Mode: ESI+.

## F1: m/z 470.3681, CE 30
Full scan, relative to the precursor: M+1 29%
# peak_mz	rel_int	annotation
89.0604	100	C4H9O2+
133.0863	44	C6H13O3+
71.0862	29	C5H11+
381.3182	26
85.1017	19	C6H13+
57.0709	14	C4H9+
399.3275	12
177.1130	10	C8H17O4+
226.1803	9	C13H24NO2+
73.0657	5	C4H9O+
127.1479	5	C9H19+
109.1014	5	C8H13+
417.3358	5
382.3157	4
117.0918	4	C6H13O2+
69.0707	4
363.3028	3
87.0451	3
81.0707	3
227.1832	3
[M+NH4]+ of C23H48O8; a weak lead is CCCCCCCCCOCCOCCOCCOCCOCCOCCOCCO or something close to it. Class: Organooxygen compounds. Retention 16.0 min.
Candidates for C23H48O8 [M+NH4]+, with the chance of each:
- CCCCCCCCCOCCOCCOCCOCCOCCOCCOCCO 41%
- CCC(C)CCCCCOCCOCCOCCOCCOCCOCCOCCO (in silico) 3%
- CC(C)CCCCCCOCCOCCOCCOCCOCCOCCOCCO (in silico) 3%
- something else 53%

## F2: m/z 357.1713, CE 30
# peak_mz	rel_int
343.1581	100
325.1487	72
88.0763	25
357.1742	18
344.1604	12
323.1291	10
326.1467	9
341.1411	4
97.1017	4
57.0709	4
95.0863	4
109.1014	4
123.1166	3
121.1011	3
Tentative formulas, best first: C21H26ClN2O+ (score 0.51, explains 65%). If right, neutral C21H25ClN2O, [M+H]+. Under C21H26ClN2O+: fragment formulas: 343.1581 C20H24ClN2O+, 325.1487 C20H22ClN2+, 97.1017 C7H13+, 88.0763 C4H10NO+, 57.0709 C4H9+. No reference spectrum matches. Retention 16.0 min.

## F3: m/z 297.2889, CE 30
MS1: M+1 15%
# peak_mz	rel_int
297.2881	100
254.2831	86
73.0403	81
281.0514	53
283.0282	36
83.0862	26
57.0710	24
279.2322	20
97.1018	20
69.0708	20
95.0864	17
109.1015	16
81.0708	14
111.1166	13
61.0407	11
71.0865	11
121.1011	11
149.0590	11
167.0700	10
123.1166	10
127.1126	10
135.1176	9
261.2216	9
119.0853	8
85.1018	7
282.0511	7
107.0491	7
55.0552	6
By mass alone: 127.1126 C8H15O+, 109.1015 C8H13+, 97.1018 C7H13+, 95.0864 C7H11+, 85.1018 C6H13+, 83.0862 C6H11+, 73.0403 C2H5N2O+. No formula scored well. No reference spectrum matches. Retention 16.0 min.

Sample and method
Source: Homo sapiens
MS platform: Agilent 6545 QTOF
Sample: extract: 80% methanol; genotype: KDM2B knockdown (shKDM2B); material: breast cancer cells; strain: MDA-MB-231; chromatography: Reversed phase; Agilent InfityLab Poroshell 120 SB-C18 (100 x 2.1mm, 2.7um)
Project: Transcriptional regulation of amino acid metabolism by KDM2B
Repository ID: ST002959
